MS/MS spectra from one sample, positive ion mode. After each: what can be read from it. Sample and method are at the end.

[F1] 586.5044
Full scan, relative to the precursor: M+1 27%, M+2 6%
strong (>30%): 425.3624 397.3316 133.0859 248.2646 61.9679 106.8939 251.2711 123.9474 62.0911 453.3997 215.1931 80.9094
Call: Ion formula probably C34H68NO6+. Elutes at 6.7 min. Energy setting: 23.

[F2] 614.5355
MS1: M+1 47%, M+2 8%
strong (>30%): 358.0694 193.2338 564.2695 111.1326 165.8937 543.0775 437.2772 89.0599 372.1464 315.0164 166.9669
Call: Composition C36H72NO6+; not identified further. This scan alone may not settle the call. Much of the strong signal is not assigned to this ion. Elutes at 6.6 min. Energy setting: 23.

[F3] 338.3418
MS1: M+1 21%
strong (>30%): 338.3417 [C22H44NO+ precursor]
medium (5-30%): 321.3151 [C22H41O+ (NH3 lost)] 303.3047 [C22H39+ (H2O + NH3 lost)]
weak (<5%): 97.1010 [C7H13+] 142.1226 [C8H16NO+ (C14H28 lost)] 254.2478 [C16H32NO+ (C6H12 lost)] 170.1543 [C10H20NO+ (C12H24 lost)] 95.0855 [C7H11+] 154.9612 64.9828
Call: A weak lead: FA 22:1 amide, C22H43NO, [M+H]+. Confidence 0.68. Elutes at 6.6 min. Energy setting: 23.

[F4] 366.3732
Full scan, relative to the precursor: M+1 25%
strong (>30%): 366.3729 [C24H48NO+ precursor]
medium (5-30%): 349.3466 [C24H45O+ (NH3 lost)] 202.0656 331.3349 [C24H43+ (H2O + NH3 lost)] 197.2537
Call: Ion formula probably C24H48NO+. Confidence 0.89. Elutes at 6.6 min. Energy setting: 23.

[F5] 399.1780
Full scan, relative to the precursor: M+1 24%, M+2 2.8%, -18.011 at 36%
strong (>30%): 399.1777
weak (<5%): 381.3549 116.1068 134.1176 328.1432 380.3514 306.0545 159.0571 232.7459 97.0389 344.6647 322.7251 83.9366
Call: Ion formula probably C21H28NaO6+. This ion alone may not settle the call. Elutes at 6.6 min. Energy setting: 23.

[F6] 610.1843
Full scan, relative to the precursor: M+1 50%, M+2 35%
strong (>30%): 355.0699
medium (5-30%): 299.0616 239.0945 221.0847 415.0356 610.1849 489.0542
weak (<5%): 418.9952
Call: Reads as siloxane background ion. Confidence 0.95. Elutes at 6.5 min. Energy setting: 23.

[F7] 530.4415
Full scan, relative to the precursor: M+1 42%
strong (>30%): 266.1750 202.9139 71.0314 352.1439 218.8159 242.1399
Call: Ion formula probably C30H60NO6+. This scan alone may not settle the call. Much of the strong signal is not assigned to this ion. Elutes at 6.6 min. Energy setting: 23.

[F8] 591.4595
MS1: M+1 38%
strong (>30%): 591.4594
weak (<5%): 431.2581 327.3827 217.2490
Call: Ion formula probably C34H64NaO6+. This ion alone may not settle the call. Elutes at 6.7 min. Energy setting: 23.

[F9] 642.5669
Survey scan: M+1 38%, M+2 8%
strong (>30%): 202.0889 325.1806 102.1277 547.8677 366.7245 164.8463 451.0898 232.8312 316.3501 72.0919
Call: Ion formula probably C38H76NO6+. This scan alone may not settle the call. Much of the strong signal is not assigned to this ion. Elutes at 6.6 min. Energy setting: 23.

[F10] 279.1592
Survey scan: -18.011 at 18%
strong (>30%): 149.0234 [C8H5O3+ (C8H18O lost)]
medium (5-30%): 99.0493 53.0111 79.9840 140.1010
Call: C16H23O4+; most likely C16H22O4 as [M+H]+. No structure assigned. Likely class: Benzene and substituted derivatives. Confidence 0.73. Elutes at 6.6 min. Energy setting: 23.
Possible structures for C16H22O4 [M+H]+ (probability): Diisobutyl phthalate, CC(C)COC(=O)c1ccccc1C(=O)OCC(C)C (0.26); Dibutyl phthalate, CCCCOC(=O)c1ccccc1C(=O)OCCCC (0.04); Octyl hydrogen phthalate, CCCCCCCCOC(=O)c1ccccc1C(=O)O (0.04); none of these (0.66)

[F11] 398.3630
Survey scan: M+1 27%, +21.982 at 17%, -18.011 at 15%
strong (>30%): 380.3527 [C24H46NO2+ (H2O lost)] 398.3633 [C24H48NO3+ precursor] 134.1175 [C6H16NO2+] 116.1069 [C6H14NO+] 202.0889
medium (5-30%): 127.1118 [C8H15O+] 337.1631 59.9081 325.0506 55.0095 107.0280 301.8907 52.9446
Call: A weak lead: FA 18:1 amide of diisopropanolamine, C24H47NO3, [M+H]+. This scan alone may not settle the call. Confidence 0.57. Elutes at 6.5 min. Energy setting: 23.

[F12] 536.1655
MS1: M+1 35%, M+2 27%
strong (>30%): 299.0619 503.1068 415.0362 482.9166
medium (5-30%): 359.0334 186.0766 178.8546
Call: Reads as siloxane background ion. Confidence 0.95. Elutes at 6.7 min. Energy setting: 23.

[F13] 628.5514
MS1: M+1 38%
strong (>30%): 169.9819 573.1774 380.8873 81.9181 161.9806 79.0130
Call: Reads as inorganic or metal-containing ion. Confidence 0.65. Elutes at 6.6 min. Energy setting: 23.

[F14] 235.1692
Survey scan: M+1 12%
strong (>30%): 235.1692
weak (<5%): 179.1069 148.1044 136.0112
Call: Ion formula probably C15H23O2+. Elutes at 6.7 min. Energy setting: 23.

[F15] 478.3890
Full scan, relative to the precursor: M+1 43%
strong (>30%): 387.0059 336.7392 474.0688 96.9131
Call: Ion formula probably C29H52NO4+. This scan alone may not settle the call. Much of the strong signal is not assigned to this ion. Elutes at 6.7 min. Energy setting: 23.

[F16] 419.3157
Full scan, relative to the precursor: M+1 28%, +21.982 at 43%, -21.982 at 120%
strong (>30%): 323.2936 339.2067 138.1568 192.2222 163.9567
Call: Ion formula probably C26H43O4+. Much of the strong signal is not assigned to this ion. Elutes at 6.6 min. Energy setting: 23.

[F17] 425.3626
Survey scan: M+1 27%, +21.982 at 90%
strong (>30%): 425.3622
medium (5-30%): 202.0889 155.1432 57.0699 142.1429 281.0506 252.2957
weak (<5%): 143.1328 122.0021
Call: Composition C26H49O4+; not identified further. This scan alone may not settle the call. Elutes at 6.6 min. Energy setting: 23.

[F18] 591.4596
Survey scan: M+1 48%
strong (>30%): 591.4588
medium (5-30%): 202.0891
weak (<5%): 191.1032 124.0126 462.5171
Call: Composition C34H64NaO6+; not identified further. This ion alone may not settle the call. Elutes at 6.5 min. Energy setting: 23.

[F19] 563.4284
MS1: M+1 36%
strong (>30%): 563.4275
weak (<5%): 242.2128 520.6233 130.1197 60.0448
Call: Composition C32H60NaO6+; not identified further. This ion alone may not settle the call. Elutes at 6.6 min. Energy setting: 23.

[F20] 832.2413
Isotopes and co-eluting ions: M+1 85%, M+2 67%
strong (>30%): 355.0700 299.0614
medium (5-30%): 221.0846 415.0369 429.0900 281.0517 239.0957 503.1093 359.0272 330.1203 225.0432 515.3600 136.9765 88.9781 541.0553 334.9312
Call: Reads as siloxane background ion. Confidence 0.95. Elutes at 6.7 min. Energy setting: 23.

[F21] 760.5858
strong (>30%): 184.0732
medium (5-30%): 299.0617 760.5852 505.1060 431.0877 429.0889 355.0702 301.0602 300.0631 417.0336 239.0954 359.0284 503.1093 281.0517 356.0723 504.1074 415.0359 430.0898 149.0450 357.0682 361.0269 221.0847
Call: C42H83NO8P+; most likely C42H82NO8P as [M+H]+. No structure assigned. The spectrum may be mixed. Elutes at 6.5 min. Energy setting: 23.

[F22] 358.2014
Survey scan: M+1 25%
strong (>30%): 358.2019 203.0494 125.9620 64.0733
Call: Ion formula probably C21H28NO4+. This scan alone may not settle the call. Elutes at 6.6 min. Energy setting: 23.

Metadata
Sample origin: Homo sapiens
Instrument: Thermo Orbitrap Exploris 240
Study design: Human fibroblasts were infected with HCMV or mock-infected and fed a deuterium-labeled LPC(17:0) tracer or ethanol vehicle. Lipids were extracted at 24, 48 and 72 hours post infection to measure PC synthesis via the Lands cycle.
Material: cultured fibroblast cells
Strain: HFF-hTERT fibroblasts
Treatment: HCMV infection (TB40/E-GFP)
Time: 48 hours post infection
Sample: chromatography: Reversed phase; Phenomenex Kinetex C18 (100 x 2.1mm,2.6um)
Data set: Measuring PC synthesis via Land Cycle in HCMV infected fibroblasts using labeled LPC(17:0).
